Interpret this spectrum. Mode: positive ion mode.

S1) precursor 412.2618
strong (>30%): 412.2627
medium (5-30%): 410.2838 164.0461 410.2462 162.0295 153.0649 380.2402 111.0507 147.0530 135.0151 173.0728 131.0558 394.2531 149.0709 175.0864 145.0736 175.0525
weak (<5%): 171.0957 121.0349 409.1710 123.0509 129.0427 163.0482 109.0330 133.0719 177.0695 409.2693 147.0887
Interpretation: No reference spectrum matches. No formula scored well. It comes off at 24 s.

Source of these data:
Organism: Sarcophyton glaucum
Mass spectrometer: maXis
Study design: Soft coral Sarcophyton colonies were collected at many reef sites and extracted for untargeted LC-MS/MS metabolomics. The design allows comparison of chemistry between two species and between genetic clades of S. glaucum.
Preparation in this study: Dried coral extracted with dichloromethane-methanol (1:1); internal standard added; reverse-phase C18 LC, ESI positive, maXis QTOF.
Sample: method: C18 reverse phase, ESI positive, maXis; genotype: clade D; latitude and longitude as deposited: 7.83 N, 134.52 E; material: soft coral tissue, dried; extract: dichloromethane-methanol (1:1)
Data set: Sarcophyton coral samples from Palau
